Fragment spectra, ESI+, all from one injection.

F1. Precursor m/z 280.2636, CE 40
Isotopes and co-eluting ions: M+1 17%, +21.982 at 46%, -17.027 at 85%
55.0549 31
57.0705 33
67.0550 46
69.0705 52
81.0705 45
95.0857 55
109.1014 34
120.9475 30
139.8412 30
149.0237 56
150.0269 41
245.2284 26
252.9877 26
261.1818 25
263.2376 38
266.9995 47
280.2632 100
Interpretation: Ion formula C18H34NO+; adduct and structure open. tR 0.1 min.
Peaks: 280.2632 = precursor; 263.2376 = C18H31O+ (NH3 lost); 109.1014 = C8H13+ (C10H21NO lost); 95.0857 = C7H11+ (C11H23NO lost); 81.0705 = C6H9+ (C12H25NO lost); 69.0705 = C5H9+; 67.0550 = C5H7+; 57.0705 = C4H9+; 55.0549 = C4H7+

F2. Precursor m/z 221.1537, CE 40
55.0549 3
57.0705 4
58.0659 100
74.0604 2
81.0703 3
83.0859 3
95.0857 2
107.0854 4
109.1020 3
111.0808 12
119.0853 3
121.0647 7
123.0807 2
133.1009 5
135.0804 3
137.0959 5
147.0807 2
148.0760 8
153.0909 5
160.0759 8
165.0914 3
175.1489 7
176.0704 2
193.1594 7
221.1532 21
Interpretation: Tentative composition C14H21O2+. The spectrum may be mixed. tR 0.1 min.

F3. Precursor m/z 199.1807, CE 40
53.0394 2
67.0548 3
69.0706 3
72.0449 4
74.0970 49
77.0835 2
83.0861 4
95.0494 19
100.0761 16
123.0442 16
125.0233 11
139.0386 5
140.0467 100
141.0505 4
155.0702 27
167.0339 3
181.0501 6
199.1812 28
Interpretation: Ion C11H23N2O+, likely [M+H]+ of C11H22N2O; structure open. Some main peaks are unassigned, so the spectrum may be mixed. The spectrum may be mixed. tR 0.1 min.

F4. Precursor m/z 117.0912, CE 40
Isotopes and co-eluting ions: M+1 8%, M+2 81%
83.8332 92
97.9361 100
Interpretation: Tentative composition C6H13O2+. A better scan would help confirm this. Some main peaks are unassigned, so the spectrum may be mixed. tR 0.0 min.

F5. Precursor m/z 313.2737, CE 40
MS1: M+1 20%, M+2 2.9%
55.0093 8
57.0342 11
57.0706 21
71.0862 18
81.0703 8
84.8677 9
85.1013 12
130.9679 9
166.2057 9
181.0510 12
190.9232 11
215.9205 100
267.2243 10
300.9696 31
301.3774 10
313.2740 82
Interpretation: Tentative composition C19H37O3+. Some main peaks are unassigned, so the spectrum may be mixed. tR 0.1 min.

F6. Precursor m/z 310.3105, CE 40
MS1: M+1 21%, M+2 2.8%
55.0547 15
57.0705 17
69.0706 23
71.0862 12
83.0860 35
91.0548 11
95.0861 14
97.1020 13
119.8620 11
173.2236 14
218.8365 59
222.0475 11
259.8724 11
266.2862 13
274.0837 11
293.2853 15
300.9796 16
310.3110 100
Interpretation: Tentative composition C20H40NO+. tR 0.1 min.
Peaks: 310.3110 = precursor; 293.2853 = C20H37O+ (NH3 lost); 266.2862 = C18H36N+ (C2H4O lost); 97.1020 = C7H13+; 95.0861 = C7H11+; 91.0548 = C7H7+; 83.0860 = C6H11+; 71.0862 = C5H11+; 69.0706 = C5H9+; 57.0705 = C4H9+; 55.0547 = C4H7+

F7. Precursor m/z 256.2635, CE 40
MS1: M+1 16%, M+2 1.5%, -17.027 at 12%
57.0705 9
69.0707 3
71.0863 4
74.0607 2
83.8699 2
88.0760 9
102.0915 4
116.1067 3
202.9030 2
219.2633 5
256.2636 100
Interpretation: Likely Palmitamide, CCCCCCCCCCCCCCCC(N)=O or a close isomer (C16H33NO, [M+H]+). tR 0.1 min.
Peaks: 256.2636 = precursor; 116.1067 = C6H14NO+ (C10H20 lost); 102.0915 = C5H12NO+ (C11H22 lost); 88.0760 = C4H10NO+ (C12H24 lost); 74.0607 = C3H8NO+ (C13H26 lost); 71.0863 = C5H11+ (C11H23NO lost); 69.0707 = C5H9+ (C11H25NO lost); 57.0705 = C4H9+ (C12H25NO lost)
Candidates for C16H33NO [M+H]+, with the chance of each: Palmitamide, CCCCCCCCCCCCCCCC(N)=O: 0.84; not listed: 0.16

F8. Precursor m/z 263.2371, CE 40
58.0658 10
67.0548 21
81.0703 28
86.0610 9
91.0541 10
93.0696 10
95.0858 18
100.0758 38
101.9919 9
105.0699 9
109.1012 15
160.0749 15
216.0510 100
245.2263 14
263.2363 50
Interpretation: Ion formula C18H31O+; adduct and structure open. A better scan would help confirm this. The spectrum may be mixed. tR 0.1 min.

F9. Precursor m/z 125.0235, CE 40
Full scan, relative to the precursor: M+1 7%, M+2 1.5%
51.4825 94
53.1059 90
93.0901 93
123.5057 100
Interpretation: Tentative composition C6H5O3+. May be an in-source fragment. Some main peaks are unassigned, so the spectrum may be mixed. tR 0.1 min.

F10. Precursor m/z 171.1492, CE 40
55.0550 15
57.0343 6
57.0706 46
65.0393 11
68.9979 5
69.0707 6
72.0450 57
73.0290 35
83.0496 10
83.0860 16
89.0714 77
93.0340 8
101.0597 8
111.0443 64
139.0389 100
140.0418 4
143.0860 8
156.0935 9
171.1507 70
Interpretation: Tentative composition C9H19N2O+. The spectrum may be mixed. tR 0.1 min.
Peaks: 171.1507 = precursor; 93.0340 = C6H5O+ (C3H14N2 lost); 89.0714 = C3H9N2O+ (C6H10 lost); 83.0860 = C6H11+ (C3H8N2O lost); 83.0496 = C5H7O+ (C4H12N2 lost); 72.0450 = C3H6NO+ (C6H13N lost); 69.0707 = C5H9+ (C4H10N2O lost); 65.0393 = C5H5+ (C4H14N2O lost); 57.0706 = C4H9+ (C5H10N2O lost); 57.0343 = C3H5O+ (C6H14N2 lost); 55.0550 = C4H7+ (C5H12N2O lost)

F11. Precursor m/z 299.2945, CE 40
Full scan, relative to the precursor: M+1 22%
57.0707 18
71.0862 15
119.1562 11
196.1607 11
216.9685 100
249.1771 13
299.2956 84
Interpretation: Tentative composition C19H39O2+. tR 0.1 min.

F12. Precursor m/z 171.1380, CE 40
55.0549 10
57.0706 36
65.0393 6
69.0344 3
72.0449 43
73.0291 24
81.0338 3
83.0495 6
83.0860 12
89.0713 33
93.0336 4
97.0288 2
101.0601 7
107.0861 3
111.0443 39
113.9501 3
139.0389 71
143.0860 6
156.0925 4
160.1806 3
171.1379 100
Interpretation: Ion C10H19O2+, likely [M+H]+ of C10H18O2; structure open. The spectrum may be mixed. tR 0.1 min.

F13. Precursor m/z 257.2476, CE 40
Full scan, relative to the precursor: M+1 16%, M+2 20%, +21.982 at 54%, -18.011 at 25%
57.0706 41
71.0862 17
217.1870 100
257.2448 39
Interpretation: Ion formula C16H33O2+; adduct and structure open. tR 0.1 min.

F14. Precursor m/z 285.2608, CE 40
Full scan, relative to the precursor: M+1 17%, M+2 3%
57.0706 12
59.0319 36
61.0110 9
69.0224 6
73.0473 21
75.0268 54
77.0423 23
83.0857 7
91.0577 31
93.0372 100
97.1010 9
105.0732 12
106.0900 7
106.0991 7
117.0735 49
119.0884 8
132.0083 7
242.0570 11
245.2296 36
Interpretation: By mass alone: 97.1010 C7H13+, 83.0857 C6H11+, 57.0706 C4H9+. Formula: undetermined. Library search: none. tR 0.1 min.

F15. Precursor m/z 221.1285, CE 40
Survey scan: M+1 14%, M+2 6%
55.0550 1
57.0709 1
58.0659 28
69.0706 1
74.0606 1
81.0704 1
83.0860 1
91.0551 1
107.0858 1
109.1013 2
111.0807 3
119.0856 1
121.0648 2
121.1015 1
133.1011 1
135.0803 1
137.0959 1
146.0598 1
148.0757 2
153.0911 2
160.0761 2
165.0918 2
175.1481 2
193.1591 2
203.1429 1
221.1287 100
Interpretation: Ion C12H17N2O2+, likely [M+H]+ of C12H16N2O2; structure open. tR 0.0 min.
Peaks: 221.1287 = precursor; 165.0918 = C10H13O2+ (C2H4N2 lost); 160.0761 = C10H10NO+ (C2H7NO lost); 153.0911 = C9H13O2+ (C3H4N2 lost); 148.0757 = C9H10NO+ (C3H7NO lost); 133.1011 = C10H13+ (C2H4N2O2 lost); 121.0648 = C8H9O+ (C4H8N2O lost); 111.0807 = C7H11O+ (C5H6N2O lost); 109.1013 = C8H13+ (C4H4N2O2 lost); 81.0704 = C6H9+ (C6H8N2O2 lost); 58.0659 = C3H8N+ (C9H9NO2 lost)
Candidates for C12H16N2O2 [M+H]+, with the chance of each: O=c1cccc2n1CC1CC2CN(CO)C1: 0.43; C[N+]1([O-])CC2CC(C1)c1cccc(=O)n1C2: 0.04; not listed: 0.53

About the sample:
Source: Triticum aestivum
MS platform: Thermo Q Exactive HF-X Orbitrap
Run details: material: grain; extract: 80% methanol; strain: Zhengmai 7698; method: positive polarity, C18; cultivar: ZM7698; sample source: wheat grains
Project: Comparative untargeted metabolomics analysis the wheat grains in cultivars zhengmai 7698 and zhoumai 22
